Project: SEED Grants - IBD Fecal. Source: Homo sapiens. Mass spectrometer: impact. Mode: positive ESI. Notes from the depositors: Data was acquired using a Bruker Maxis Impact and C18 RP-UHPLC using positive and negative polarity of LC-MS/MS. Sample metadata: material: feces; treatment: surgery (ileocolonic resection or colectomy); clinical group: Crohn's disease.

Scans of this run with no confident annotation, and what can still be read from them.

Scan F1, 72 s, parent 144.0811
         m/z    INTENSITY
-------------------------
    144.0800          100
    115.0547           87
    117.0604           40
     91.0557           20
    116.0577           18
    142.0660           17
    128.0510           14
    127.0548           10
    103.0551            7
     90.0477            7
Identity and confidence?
Composition C10H10N+; not identified further.

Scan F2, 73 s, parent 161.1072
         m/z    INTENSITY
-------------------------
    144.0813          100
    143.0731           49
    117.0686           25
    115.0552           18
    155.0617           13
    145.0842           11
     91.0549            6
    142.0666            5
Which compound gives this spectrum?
[M+H]+ of C10H12N2, probably Tryptamine, NCCc1c[nH]c2ccccc12. Likely class: Indoles and derivatives.
Assigned peaks: 144.0813 = C10H10N+ (NH3 lost); 143.0731 = C10H9N+•; 115.0552 = C9H7+ (CH6N2 lost); 91.0549 = C7H7+ (C3H6N2 lost)
Structure candidates for C10H12N2 [M+H]+, most likely first: Tryptamine, NCCc1c[nH]c2ccccc12: 0.83; none of these: 0.17

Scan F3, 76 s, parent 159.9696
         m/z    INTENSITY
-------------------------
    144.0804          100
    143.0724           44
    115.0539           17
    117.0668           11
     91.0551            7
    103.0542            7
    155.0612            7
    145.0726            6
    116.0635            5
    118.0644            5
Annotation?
No confident match or formula.

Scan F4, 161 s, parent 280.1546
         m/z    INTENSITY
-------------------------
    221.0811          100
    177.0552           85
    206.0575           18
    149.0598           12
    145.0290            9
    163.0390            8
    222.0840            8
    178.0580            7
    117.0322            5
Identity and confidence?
[M]+ of C15H22NO4, probably Feruloylcholine, COc1cc(C=CC(=O)OCC[N+](C)(C)C)ccc1O. Likely class: Cinnamic acids and derivatives.
Assigned peaks: 221.0811 = C12H13O4+ (*CCOC(=O)C=Cc1ccc(O)c(OC)c1); 206.0575 = C11H10O4+•; 177.0552 = C10H9O3+ feruloyl acylium; 163.0390 = C9H7O3+ caffeoyl acylium; 149.0598 = C9H9O2+ (*C=Cc1ccc(O)c(OC)c1); 145.0290 = C9H5O2+ (C6H17NO2 lost)
Structure candidates for C15H22NO4 [M]+, most likely first: Feruloylcholine, COc1cc(C=CC(=O)OCC[N+](C)(C)C)ccc1O: 0.76; COc1ccc(C=CC(=O)OCC[N+](C)(C)C)cc1O: 0.05; none of these: 0.19

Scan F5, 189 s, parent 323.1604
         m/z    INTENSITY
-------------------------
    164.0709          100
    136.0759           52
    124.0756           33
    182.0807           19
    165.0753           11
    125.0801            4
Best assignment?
Tentative composition C16H23N2O5+.
Assigned peaks: 182.0807 = C9H12NO3+ (C7H11NO2 lost); 164.0709 = C9H10NO2+ (C7H13NO3 lost); 136.0759 = C8H10NO+ (C8H13NO4 lost); 124.0756 = C7H10NO+ (C9H13NO4 lost)

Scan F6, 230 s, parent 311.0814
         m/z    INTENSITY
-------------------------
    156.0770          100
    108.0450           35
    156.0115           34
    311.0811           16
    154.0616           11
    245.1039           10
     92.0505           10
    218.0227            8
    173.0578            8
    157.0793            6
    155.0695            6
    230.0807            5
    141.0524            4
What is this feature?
[M+H]+ of C12H14N4O4S, probably Sulfadimethoxine, COc1cc(NS(=O)(=O)c2ccc(N)cc2)nc(OC)n1. Likely class: Benzene and substituted derivatives.
Assigned peaks: 311.0811 = precursor; 245.1039 = C12H13N4O2+ (H2O2S lost); 218.0227 = C6H8N3O4S+ (*S(=O)(=O)Nc1cc(OC)nc(OC)n1); 156.0770 = C6H10N3O2+ (*Nc1cc(OC)nc(OC)n1); 156.0115 = C6H6NO2S+ (*S(=O)(=O)c1ccc(N)cc1); 154.0616 = C6H8N3O2+ (*Nc1cc(OC)nc(OC)n1); 108.0450 = C6H6NO+; 92.0505 = C6H6N+ (*c1ccc(N)cc1)
Structure candidates for C12H14N4O4S [M+H]+, most likely first: Sulfadimethoxine, COc1cc(NS(=O)(=O)c2ccc(N)cc2)nc(OC)n1: 0.79; sulphamoprine, COc1cc(OC)nc(NS(=O)(=O)c2ccc(N)cc2)n1: 0.09; Sulfadoxine, COc1ncnc(NS(=O)(=O)c2ccc(N)cc2)c1OC: 0.05; none of these: 0.07

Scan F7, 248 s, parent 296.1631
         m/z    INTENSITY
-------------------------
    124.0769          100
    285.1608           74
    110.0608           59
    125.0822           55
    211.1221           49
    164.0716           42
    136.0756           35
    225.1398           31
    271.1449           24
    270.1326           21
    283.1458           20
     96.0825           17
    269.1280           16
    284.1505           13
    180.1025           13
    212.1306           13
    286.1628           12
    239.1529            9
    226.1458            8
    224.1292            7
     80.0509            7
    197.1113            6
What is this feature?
Small ions: 125.0822 C5H9N4+, 110.0608 C6H8NO+.

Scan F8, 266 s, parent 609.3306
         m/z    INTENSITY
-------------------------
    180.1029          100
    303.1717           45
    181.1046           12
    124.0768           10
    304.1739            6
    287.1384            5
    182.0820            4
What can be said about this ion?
Ion C33H45N4O7+, likely [M+H]+ of C33H44N4O7; structure open. Likely class: Tetrapyrroles and derivatives.
Assigned peaks: 303.1717 = C17H23N2O3+; 287.1384 = C16H19N2O3+; 182.0820 = C9H12NO3+; 180.1029 = C10H14NO2+; 124.0768 = C7H10NO+
Structure candidates for C33H44N4O7 [M+H]+, most likely first: CCC1=C(C)C(Cc2[nH]c(Cc3[nH]c(CC4NC(=O)C(C)=C4CCO)c(C)c3CCC(=O)O)c(CCC(=O)O)c2C)NC1=O: 0.30; CC=C1C(=O)NC(Cc2[nH]c(Cc3[nH]c(=CC4NC(=O)C(C)C4CC)c(=CO)c3CCC(=O)O)c(CCC(=O)O)c2C)C1C: 0.04; CCC1C(=O)NC(Cc2[nH]c(Cc3[nH]c(C=C4NC(=O)C(C)C4CC)c(C)c3CCC(=O)O)c(CCC(=O)O)c2C)C1=CO: 0.04; none of these: 0.62

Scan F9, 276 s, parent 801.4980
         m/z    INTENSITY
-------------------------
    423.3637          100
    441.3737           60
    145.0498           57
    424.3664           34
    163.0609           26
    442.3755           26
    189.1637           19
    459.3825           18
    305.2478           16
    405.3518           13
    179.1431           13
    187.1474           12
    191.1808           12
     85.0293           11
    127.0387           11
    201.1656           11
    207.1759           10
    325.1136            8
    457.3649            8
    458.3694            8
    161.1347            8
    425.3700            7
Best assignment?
[M+H]+ of C42H72O14; a weak lead is CC(CCC(OC1OC(CO)C(O)C(OC2OC(CO)C(O)C(O)C2O)C1O)C(C)(C)O)C1CCC2(C)C3CC=C4C(CCC(O)C4(C)C)C3(C)C(O)CC12C or something close to it. Likely class: Steroids and steroid derivatives.
Assigned peaks: 459.3825 = C30H51O3+; 441.3737 = C30H49O2+; 423.3637 = C30H47O+; 405.3518 = C30H45+; 325.1136 = C12H21O10+; 305.2478 = C20H33O2+; 207.1759 = C14H23O+; 191.1808 = C14H23+; 189.1637 = C14H21+; 179.1431 = C12H19O+; 163.0609 = C6H11O5+; 145.0498 = C6H9O4+; 127.0387 = C6H7O3+; 85.0293 = C4H5O2+
Structure candidates for C42H72O14 [M+H]+, most likely first: Mogroside II-A, CC(CCC(OC1OC(CO)C(O)C(O)C1OC1OC(CO)C(O)C(O)C1O)C(C)(C)O)C1CCC2(C)C3CC=C4C(CCC(O)C4(C)C)C3(C)C(O)CC12C: 0.22; Mogroside IIA1, CC(CCC(OC1OC(COC2OC(CO)C(O)C(O)C2O)C(O)C(O)C1O)C(C)(C)O)C1CCC2(C)C3CC=C4C(CCC(O)C4(C)C)C3(C)C(O)CC12C: 0.11; CC(CCC(OC1OC(CO)C(O)C(OC2OC(CO)C(O)C(O)C2O)C1O)C(C)(C)O)C1CCC2(C)C3CC=C4C(CCC(O)C4(C)C)C3(C)C(O)CC12C: 0.10; none of these: 0.57

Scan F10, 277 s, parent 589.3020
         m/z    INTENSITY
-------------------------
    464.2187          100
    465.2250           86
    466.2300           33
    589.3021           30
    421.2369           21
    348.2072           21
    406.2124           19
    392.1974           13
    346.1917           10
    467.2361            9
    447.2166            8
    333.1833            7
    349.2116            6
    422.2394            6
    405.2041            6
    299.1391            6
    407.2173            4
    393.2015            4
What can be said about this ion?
Ion C33H41N4O6+, likely [M+H]+ of C33H40N4O6; structure open. Likely class: Tetrapyrroles and derivatives.
Assigned peaks: 589.3021 = precursor; 465.2250 = C26H31N3O5+•; 464.2187 = C26H30N3O5+ (C7H11NO lost); 447.2166 = C28H31O5+ (C5H10N4O lost); 406.2124 = C24H28N3O3+ (C9H13NO3 lost); 405.2041 = C21H29N2O6+ (C12H12N2 lost); 392.1974 = C23H26N3O3+ (C10H15NO3 lost); 348.2072 = C22H26N3O+; 346.1917 = C22H24N3O+; 333.1833 = C18H25N2O4+; 299.1391 = C17H19N2O3+
Structure candidates for C33H40N4O6 [M+H]+, most likely first: CC=C1C(=CC2=NC(=Cc3[nH]c(CC4NC(=O)C(CC)=C4C)c(C)c3CCC(=O)O)C(CCC(=O)O)=C2C)NC(=O)C1C (in silico): 0.13; none of these: 0.87

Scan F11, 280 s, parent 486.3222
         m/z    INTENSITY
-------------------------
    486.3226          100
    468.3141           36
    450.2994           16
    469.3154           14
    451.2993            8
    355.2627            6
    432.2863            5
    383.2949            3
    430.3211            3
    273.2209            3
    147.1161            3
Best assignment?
Composition C29H44NO5+; not identified further. A better scan would help confirm this.
Assigned peaks: 486.3226 = precursor; 468.3141 = C29H42NO4+ (H2O lost); 450.2994 = C29H40NO3+ (2 H2O lost); 432.2863 = C26H40O5+•; 383.2949 = C26H39O2+ (C3H5NO3 lost); 355.2627 = C24H35O2+ (C5H9NO3 lost); 273.2209 = C19H29O+

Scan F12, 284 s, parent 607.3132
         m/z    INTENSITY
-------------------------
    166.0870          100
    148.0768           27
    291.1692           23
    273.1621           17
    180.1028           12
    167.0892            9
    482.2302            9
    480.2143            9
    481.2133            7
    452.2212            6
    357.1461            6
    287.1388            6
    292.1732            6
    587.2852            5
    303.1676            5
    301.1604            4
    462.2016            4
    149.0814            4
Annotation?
Ion C33H43N4O7+, likely [M+H]+ of C33H42N4O7; structure open. Likely class: Tetrapyrroles and derivatives.
Assigned peaks: 482.2302 = C26H32N3O6+ (C7H11NO lost); 481.2133 = C30H29N2O4+ (C3H14N2O3 lost); 480.2143 = C26H30N3O6+ (C7H13NO lost); 462.2016 = C26H28N3O5+ (C7H15NO2 lost); 357.1461 = C19H21N2O5+; 303.1676 = C12H23N4O5+; 301.1604 = C22H21O+; 287.1388 = C16H19N2O3+; 180.1028 = C10H14NO2+; 166.0870 = C9H12NO2+; 148.0768 = C9H10NO+

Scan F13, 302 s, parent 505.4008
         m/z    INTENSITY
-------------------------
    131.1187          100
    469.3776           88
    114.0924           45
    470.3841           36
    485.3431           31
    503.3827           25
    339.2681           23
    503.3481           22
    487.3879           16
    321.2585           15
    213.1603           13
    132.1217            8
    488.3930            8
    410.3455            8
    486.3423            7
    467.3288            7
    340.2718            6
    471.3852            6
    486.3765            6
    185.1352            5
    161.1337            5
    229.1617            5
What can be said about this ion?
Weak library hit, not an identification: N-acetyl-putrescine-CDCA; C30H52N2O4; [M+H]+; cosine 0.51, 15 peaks. Small ions: 161.1337 C12H17+, 131.1187 C6H15N2O+, 114.0924 C6H12NO+.

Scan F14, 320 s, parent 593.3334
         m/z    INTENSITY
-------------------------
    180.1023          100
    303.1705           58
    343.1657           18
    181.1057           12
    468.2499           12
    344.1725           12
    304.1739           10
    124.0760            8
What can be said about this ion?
Tentatively Urobilinogen, CCC1=C(C)C(Cc2[nH]c(Cc3[nH]c(CC4NC(=O)C(C)=C4CC)c(C)c3CCC(=O)O)c(CCC(=O)O)c2C)NC1=O (C33H44N4O6, [M+H]+). Likely class: Tetrapyrroles and derivatives.
Assigned peaks: 468.2499 = C26H34N3O5+ (C7H11NO lost); 344.1725 = C19H24N2O4+•; 343.1657 = C19H23N2O4+; 303.1705 = C17H23N2O3+; 180.1023 = C10H14NO2+; 124.0760 = C7H10NO+
Structure candidates for C33H44N4O6 [M+H]+, most likely first: Urobilinogen, CCC1=C(C)C(Cc2[nH]c(Cc3[nH]c(CC4NC(=O)C(C)=C4CC)c(C)c3CCC(=O)O)c(CCC(=O)O)c2C)NC1=O: 0.69; CCC1=C(C)C(Cc2[nH]c(Cc3[nH]c(CC4NC(=O)C(CC)=C4C)c(C)c3CCC(=O)O)c(CCC(=O)O)c2C)NC1=O: 0.06; none of these: 0.25

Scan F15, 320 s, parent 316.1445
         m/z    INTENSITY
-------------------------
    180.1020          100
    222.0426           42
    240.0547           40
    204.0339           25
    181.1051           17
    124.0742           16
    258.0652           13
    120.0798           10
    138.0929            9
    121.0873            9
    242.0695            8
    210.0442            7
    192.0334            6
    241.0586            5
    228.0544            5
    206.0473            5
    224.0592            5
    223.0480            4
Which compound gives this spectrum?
Probably not a sample metabolite as such: calcium adduct ion, CaC13H26NO5+.
